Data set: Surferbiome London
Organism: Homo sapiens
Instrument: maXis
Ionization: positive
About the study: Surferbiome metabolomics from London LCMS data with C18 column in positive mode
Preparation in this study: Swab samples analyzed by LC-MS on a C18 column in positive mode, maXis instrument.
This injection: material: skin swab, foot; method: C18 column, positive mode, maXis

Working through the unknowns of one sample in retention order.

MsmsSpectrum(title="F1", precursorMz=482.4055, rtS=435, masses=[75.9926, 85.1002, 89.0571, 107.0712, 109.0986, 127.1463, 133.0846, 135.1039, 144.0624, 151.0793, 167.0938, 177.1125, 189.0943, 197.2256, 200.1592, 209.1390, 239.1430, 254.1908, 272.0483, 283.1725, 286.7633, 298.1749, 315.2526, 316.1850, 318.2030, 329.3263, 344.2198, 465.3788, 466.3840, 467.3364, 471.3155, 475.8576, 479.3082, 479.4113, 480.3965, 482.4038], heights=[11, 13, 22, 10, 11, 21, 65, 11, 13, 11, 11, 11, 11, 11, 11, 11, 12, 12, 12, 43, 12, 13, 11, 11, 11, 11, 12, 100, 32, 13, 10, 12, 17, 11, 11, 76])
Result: Tentative composition C25H56NO7+. A better scan would help confirm this.

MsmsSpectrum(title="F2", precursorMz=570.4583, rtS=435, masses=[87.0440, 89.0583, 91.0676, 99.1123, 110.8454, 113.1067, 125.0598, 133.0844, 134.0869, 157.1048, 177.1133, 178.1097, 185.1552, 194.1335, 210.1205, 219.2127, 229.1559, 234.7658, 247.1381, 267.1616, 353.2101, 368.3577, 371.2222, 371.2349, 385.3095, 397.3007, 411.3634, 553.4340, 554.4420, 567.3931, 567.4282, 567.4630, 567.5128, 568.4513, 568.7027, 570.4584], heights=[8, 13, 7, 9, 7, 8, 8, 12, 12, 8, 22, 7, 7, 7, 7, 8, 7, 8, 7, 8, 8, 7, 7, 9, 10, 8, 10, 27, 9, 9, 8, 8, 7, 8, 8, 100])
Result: Tentative composition C29H64NO9+. This spectrum alone may not be enough to confirm it.

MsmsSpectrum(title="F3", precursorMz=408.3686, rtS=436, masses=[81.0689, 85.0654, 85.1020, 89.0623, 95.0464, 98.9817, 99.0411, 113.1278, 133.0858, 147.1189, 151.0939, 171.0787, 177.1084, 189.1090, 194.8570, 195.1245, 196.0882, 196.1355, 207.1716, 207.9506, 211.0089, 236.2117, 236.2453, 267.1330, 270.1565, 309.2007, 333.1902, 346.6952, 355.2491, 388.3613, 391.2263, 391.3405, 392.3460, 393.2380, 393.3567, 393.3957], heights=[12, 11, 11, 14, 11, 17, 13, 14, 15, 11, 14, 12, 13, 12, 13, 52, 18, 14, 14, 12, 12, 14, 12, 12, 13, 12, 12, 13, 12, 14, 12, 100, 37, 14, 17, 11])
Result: C22H50NO5+; most likely C22H46O5 as [M+NH4]+. No structure assigned. Much of the strong signal is not assigned to this ion.

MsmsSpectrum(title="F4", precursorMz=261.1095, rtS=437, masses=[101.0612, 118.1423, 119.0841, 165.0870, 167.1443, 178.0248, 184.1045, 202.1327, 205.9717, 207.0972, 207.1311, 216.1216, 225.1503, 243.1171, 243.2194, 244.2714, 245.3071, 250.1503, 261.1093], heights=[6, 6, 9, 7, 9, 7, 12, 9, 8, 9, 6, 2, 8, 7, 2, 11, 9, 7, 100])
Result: Composition C13H18NaO4+; not identified further. Another ion of the same compound would help confirm this.

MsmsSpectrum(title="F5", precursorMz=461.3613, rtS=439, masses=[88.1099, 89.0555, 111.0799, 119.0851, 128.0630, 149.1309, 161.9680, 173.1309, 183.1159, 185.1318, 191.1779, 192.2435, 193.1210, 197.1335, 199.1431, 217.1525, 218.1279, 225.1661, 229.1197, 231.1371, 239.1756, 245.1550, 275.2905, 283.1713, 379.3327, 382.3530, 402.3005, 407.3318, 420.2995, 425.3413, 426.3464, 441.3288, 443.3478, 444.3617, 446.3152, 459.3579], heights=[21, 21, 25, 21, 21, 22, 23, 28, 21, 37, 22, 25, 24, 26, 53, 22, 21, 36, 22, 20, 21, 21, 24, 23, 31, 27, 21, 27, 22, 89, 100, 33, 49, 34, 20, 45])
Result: Tentative composition C29H49O4+.

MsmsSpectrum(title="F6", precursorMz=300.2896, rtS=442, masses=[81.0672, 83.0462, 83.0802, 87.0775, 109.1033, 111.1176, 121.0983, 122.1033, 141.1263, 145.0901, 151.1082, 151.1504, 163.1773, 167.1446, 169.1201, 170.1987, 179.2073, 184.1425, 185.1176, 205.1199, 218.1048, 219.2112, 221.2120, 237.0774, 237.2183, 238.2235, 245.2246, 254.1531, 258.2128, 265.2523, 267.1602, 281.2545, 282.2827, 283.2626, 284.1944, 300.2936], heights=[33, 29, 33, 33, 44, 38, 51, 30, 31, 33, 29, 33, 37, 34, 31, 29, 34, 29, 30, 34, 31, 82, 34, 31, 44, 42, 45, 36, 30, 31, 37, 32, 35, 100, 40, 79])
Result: Losses from the precursor: NH3 to 283.2626, H2O + NH3 to 265.2523.

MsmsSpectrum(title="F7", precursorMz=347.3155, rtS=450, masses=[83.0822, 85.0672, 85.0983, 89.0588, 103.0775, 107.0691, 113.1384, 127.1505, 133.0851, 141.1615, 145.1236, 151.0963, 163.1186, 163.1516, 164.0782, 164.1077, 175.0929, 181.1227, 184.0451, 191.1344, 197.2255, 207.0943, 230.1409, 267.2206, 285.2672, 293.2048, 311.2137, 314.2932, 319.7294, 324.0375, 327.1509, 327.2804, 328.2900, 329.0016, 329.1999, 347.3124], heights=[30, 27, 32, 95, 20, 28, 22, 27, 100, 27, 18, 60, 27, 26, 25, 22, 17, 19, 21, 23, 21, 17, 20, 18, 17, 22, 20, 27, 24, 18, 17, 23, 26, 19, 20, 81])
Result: C20H43O4+; most likely C20H42O4 as [M+H]+. No structure assigned. Much of the strong signal is not assigned to this ion.

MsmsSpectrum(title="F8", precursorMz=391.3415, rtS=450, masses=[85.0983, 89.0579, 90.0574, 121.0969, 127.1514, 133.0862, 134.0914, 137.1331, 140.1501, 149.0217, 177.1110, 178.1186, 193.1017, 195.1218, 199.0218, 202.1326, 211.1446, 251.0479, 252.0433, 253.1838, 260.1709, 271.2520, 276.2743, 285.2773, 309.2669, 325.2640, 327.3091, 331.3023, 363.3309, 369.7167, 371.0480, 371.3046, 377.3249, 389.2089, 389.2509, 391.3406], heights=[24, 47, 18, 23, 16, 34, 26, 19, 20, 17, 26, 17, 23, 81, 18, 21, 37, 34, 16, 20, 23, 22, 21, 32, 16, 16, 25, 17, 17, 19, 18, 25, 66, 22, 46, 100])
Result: Tentative composition C22H47O5+. Much of the strong signal is not assigned to this ion.

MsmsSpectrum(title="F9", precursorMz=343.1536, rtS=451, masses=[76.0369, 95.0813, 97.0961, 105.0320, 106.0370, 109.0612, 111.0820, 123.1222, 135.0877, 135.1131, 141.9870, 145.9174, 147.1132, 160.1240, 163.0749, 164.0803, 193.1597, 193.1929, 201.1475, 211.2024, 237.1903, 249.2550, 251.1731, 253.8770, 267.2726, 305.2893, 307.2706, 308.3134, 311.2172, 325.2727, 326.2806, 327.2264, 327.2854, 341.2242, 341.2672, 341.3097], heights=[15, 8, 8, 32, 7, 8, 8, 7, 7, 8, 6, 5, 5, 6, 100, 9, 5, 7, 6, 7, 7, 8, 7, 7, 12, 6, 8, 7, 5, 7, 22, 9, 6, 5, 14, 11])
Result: Likely Di(propylene glycol) dibenzoate, CC(COCC(C)OC(=O)c1ccccc1)OC(=O)c1ccccc1 or a close isomer (C20H22O5, [M+H]+). Much of the strong signal is not assigned to this ion.

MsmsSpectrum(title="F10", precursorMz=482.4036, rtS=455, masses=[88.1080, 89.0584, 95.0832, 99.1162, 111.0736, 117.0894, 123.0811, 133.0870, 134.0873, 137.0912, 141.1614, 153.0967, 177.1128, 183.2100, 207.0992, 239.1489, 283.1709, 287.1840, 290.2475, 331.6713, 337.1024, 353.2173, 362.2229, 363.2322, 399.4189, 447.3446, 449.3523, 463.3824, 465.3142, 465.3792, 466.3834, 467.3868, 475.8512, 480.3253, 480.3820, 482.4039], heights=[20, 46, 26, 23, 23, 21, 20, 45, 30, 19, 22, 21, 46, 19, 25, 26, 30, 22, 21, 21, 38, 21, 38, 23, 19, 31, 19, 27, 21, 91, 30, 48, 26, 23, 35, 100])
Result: Tentative composition C25H56NO7+. This spectrum alone may not be enough to confirm it. Much of the strong signal is not assigned to this ion.

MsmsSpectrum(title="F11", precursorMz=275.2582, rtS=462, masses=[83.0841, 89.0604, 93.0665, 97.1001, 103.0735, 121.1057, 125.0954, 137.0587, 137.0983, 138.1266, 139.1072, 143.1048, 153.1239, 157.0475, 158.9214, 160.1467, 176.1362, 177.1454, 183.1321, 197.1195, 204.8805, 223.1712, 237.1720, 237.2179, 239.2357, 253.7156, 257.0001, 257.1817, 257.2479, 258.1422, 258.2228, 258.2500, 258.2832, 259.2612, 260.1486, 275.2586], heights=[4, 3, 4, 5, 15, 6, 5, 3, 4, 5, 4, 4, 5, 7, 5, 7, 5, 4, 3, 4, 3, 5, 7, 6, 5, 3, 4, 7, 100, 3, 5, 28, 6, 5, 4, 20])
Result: C16H35O3+; most likely C16H34O3 as [M+H]+. No structure assigned. (p = 0.80).
Peak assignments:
m/z 275.2586 C16H35O3+ (precursor)
m/z 257.2479 C16H33O2+ (H2O lost)
m/z 239.2357 C16H31O+ (2 H2O lost)
m/z 125.0954 C8H13O+
m/z 97.1001 C7H13+

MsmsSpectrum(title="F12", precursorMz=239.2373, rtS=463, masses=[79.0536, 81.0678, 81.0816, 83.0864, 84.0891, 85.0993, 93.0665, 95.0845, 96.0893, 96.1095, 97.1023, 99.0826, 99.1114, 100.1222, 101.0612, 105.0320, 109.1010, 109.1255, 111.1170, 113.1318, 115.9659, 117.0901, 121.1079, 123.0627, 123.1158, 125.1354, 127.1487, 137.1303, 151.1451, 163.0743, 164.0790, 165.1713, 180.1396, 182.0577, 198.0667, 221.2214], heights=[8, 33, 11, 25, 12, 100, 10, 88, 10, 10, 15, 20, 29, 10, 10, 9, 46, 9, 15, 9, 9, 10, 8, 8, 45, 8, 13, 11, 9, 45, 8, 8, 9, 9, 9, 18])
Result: Composition C16H31O+; not identified further. A better scan would help confirm this. Much of the strong signal is not assigned to this ion.

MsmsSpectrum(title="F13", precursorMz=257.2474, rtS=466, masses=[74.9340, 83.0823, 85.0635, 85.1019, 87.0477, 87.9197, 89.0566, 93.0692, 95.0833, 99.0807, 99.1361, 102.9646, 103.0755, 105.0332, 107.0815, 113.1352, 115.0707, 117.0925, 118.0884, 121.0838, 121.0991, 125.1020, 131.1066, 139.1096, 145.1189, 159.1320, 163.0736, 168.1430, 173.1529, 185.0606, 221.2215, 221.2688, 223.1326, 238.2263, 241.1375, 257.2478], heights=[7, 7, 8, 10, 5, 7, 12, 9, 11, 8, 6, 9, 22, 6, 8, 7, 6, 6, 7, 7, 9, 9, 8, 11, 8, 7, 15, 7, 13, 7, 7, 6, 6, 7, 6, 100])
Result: Composition C16H33O2+; not identified further.

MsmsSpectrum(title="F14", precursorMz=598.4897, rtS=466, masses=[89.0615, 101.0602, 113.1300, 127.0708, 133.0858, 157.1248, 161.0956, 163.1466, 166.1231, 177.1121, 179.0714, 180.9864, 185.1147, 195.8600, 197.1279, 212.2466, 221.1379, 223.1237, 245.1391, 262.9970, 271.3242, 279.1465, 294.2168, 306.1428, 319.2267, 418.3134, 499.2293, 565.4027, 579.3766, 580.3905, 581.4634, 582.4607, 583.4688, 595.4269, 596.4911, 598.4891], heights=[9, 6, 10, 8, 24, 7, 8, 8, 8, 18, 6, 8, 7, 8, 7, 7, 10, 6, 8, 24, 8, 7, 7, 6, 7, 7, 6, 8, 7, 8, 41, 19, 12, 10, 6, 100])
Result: Tentative composition C31H68NO9+.

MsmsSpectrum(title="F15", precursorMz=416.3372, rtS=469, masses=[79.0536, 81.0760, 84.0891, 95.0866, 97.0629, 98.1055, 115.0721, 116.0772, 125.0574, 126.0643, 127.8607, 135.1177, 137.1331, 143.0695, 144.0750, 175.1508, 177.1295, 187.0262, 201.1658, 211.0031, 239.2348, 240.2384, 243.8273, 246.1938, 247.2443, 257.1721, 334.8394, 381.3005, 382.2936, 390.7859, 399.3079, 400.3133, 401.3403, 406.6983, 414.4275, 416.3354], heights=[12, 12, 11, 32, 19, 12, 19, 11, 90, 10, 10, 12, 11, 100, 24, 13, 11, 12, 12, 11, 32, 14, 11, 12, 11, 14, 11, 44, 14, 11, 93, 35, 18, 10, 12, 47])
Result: Tentative composition C23H46NO5+. A better scan would help confirm this.
